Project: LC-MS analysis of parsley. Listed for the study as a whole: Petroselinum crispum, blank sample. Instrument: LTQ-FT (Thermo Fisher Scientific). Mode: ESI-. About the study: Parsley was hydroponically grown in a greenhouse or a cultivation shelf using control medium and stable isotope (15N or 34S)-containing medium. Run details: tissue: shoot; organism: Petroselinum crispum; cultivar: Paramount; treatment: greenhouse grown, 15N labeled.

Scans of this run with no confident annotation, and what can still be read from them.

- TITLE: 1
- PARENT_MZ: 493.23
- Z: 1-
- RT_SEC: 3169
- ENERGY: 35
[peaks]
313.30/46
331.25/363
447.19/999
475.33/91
Ion formula probably C22H37O12-. This scan alone may not settle the call.

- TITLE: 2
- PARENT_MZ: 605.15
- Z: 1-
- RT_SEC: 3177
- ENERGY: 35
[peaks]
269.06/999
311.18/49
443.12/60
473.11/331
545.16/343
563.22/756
Ion formula probably C28H29O15-. The call may need more than this one scan.

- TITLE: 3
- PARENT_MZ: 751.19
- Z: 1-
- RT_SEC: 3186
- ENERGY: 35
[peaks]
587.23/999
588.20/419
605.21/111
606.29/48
Composition C37H35O17-; not identified further. This scan alone may not settle the call.

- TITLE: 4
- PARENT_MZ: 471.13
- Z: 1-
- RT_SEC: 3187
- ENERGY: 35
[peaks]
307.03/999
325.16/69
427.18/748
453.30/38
Ion formula probably C24H23O10-. The call may need more than this one scan.

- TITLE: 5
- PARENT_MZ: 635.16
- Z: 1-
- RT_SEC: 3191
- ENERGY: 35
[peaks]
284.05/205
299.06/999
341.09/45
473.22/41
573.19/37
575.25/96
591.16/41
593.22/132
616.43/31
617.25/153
Ion formula probably C29H31O16-. This scan alone may not settle the call.

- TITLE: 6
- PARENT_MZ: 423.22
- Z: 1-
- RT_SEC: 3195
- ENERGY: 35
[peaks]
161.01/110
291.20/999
Ion formula probably C19H35O10-. This scan alone may not settle the call.

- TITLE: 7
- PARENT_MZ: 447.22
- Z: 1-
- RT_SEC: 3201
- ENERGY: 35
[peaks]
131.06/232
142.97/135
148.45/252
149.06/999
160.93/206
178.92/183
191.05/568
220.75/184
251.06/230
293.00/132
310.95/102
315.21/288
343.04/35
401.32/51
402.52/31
Ion formula probably C21H35O10-. This scan alone may not settle the call.

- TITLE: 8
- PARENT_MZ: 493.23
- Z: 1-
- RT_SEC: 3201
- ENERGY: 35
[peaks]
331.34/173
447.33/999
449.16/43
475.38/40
Ion formula probably C22H37O12-. This ion alone may not settle the call.

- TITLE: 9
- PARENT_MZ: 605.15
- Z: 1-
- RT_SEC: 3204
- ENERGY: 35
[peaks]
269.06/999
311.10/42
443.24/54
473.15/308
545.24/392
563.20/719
Ion formula probably C28H29O15-. This scan alone may not settle the call.

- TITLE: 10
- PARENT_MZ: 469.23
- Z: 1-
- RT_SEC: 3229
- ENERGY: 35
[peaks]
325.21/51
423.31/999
Ion formula probably C20H37O12-. This scan alone may not settle the call.

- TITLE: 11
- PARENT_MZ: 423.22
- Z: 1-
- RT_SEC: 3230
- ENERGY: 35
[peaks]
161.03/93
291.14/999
Ion formula probably C19H35O10-. This ion alone may not settle the call.

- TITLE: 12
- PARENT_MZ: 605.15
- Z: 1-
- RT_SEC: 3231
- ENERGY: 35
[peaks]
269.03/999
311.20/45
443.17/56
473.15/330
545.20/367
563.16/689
Ion formula probably C28H29O15-. This scan alone may not settle the call.

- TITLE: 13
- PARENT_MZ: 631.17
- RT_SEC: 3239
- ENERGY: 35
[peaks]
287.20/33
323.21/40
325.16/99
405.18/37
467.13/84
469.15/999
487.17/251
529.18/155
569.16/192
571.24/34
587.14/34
Ion formula probably C30H31O15-. This scan alone may not settle the call.

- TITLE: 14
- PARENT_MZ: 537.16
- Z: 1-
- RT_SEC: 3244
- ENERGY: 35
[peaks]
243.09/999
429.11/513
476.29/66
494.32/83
Ion formula probably C25H29O13-. This scan alone may not settle the call.

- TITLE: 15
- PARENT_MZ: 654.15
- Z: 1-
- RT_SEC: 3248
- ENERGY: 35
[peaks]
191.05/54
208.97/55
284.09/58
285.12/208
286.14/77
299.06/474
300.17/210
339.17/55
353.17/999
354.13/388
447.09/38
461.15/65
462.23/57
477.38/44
Ion formula probably C32H28F3N4O4S2-. What was isolated is the M+1 isotope of that ion.

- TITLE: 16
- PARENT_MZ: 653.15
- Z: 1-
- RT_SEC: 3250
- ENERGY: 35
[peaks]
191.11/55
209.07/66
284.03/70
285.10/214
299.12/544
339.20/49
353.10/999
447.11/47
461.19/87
Ion formula probably C32H28F3N4O4S2-. This scan alone may not settle the call.
Ranked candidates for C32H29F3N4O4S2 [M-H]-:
  CCCCc1nn(-c2ccccc2C(F)(F)F)c(=O)n1Cc1ccc(-c2ccccc2S(=O)(=O)NC(=O)c2sccc2C)cc1: 11%
  CCCCc1nn(-c2ccccc2C(F)(F)F)c(=O)n1Cc1ccc(-c2ccccc2S(=O)(=O)NC(=O)c2ccc(C)s2)cc1: 8%
  other: 81%

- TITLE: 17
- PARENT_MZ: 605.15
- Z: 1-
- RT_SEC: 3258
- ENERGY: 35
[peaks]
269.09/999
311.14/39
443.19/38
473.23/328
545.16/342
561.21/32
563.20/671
Ion formula probably C28H29O15-. This scan alone may not settle the call.

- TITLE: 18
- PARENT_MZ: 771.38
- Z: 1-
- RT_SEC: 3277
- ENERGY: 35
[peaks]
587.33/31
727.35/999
Ion formula probably C38H59O16-. This scan alone may not settle the call.

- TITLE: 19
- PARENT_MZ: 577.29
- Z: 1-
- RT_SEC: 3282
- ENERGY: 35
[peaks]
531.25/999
Composition C27H45O13-; not identified further. This scan alone may not settle the call.
